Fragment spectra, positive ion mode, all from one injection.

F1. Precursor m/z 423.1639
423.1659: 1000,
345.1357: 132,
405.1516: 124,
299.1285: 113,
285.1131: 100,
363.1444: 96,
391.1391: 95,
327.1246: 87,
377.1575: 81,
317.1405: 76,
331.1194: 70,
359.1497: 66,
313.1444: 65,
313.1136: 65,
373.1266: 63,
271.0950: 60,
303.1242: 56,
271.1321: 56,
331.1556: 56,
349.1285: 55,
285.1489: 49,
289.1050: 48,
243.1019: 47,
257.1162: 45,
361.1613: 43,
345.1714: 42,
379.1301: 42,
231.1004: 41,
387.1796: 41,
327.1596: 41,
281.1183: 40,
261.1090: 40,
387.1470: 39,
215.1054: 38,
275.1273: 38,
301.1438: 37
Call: Tentative composition C21H27O9+. A better scan would help confirm this. tR 315 s.

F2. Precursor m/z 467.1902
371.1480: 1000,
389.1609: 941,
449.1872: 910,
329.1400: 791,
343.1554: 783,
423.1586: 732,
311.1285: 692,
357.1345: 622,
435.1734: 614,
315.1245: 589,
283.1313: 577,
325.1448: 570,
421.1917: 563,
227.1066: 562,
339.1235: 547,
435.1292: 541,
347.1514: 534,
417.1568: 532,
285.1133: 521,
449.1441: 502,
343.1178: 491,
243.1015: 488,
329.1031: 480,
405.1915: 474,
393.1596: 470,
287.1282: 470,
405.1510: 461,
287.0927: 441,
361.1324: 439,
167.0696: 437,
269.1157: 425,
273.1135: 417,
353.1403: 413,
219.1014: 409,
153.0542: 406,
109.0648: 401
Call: Tentative composition C23H31O10+. A better scan would help confirm this. tR 339 s.

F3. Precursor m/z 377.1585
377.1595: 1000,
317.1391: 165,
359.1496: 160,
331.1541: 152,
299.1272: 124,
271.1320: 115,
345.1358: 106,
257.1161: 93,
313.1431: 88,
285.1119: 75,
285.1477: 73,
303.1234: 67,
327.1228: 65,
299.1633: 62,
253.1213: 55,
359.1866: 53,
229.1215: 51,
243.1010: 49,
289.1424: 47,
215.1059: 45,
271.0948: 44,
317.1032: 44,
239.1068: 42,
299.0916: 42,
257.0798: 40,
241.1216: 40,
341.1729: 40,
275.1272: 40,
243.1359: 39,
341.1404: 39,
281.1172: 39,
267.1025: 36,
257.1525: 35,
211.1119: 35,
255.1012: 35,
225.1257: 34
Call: Likely formula C20H24O7 ([M+H]+, ion C20H25O7+). (p = 0.80). tR 334 s.
Annotated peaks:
211.1119: C15H15O+
215.1059: C14H15O2+
225.1257: C16H17O+
229.1215: C15H17O2+
239.1068: C16H15O2+
241.1216: C16H17O2+
243.1010: C15H15O3+
253.1213: C17H17O2+
255.1012: C16H15O3+
257.0798: C15H13O4+
257.1161: C16H17O3+
257.1525: C17H21O2+
271.0948: C16H15O4+
271.1320: C17H19O3+
275.1272: C16H19O4+
281.1172: C18H17O3+ loss of C2H8O4
285.1119: C17H17O4+ loss of C3H8O3
285.1477: C18H21O3+ loss of C2H4O4
289.1424: C17H21O4+ loss of C3H4O3
299.1272: C18H19O4+ loss of C2H6O3
299.1633: C19H23O3+ loss of CH2O4
313.1431: C19H21O4+ loss of CH2O2 + H2O
327.1228: C19H19O5+ loss of CH6O2
377.1595: C20H25O7+ (precursor)

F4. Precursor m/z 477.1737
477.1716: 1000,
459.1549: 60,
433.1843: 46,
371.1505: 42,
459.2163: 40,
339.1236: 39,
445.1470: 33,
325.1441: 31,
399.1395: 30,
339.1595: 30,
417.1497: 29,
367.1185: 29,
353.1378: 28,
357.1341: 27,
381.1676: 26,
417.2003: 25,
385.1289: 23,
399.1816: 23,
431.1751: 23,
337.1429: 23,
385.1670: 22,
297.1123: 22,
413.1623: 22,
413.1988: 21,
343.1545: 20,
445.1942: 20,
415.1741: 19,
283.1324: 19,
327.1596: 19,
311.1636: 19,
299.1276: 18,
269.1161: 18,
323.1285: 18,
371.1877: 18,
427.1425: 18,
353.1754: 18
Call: Tentative composition C24H29O10+. Another ion of the same compound would help confirm this. tR 340 s.

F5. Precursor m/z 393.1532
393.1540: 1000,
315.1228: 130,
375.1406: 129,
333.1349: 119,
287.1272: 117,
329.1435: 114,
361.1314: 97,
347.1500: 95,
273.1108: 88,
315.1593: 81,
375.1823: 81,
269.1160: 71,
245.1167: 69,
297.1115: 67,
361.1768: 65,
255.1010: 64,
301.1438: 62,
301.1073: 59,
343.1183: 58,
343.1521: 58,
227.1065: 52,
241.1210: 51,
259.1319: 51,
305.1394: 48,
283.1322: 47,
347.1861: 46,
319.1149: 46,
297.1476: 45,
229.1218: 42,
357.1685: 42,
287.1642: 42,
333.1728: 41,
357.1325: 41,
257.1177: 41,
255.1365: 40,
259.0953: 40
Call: Likely formula C20H24O8 ([M+H]+, ion C20H25O8+). tR 321 s.

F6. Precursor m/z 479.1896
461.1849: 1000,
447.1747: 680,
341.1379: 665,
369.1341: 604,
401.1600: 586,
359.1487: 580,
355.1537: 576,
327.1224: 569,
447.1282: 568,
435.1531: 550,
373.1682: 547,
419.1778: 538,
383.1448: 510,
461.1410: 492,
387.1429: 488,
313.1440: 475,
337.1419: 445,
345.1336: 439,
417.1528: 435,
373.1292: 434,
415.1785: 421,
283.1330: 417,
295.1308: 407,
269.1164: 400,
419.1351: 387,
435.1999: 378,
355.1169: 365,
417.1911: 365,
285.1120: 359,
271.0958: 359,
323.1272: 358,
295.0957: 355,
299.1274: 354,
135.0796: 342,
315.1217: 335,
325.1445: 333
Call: Tentative composition C24H31O10+. tR 333 s.

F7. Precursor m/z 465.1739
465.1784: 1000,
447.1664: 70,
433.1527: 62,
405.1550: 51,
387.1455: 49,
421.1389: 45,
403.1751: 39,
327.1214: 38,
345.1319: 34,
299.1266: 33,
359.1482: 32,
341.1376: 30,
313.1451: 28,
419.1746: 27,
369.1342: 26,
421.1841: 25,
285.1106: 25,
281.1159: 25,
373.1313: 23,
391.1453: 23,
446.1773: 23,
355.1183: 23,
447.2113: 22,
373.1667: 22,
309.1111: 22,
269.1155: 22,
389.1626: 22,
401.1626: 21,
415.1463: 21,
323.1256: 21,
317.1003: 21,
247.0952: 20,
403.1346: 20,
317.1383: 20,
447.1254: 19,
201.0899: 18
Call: Neutral losses: CO2 to 421.1841, C6H12O6 to 285.1106. tR 316 s.

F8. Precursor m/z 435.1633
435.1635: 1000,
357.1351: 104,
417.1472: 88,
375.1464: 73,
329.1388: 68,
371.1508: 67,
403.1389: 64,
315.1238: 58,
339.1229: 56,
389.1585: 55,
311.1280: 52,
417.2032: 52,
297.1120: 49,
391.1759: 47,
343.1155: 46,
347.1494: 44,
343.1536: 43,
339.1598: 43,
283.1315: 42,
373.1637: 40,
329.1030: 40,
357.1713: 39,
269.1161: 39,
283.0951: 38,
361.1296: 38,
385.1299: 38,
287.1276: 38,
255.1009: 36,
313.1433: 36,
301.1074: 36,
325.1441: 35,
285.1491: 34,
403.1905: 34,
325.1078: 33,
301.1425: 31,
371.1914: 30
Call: Tentative composition C22H27O9+. A better scan would help confirm this. tR 316 s.

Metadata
Source given for the study: environmental samples
Acquired on: Q Exactive
Material: deep seawater dissolved organic matter
Setting: Station M, Pacific, deep water (>500 m)
Dataset: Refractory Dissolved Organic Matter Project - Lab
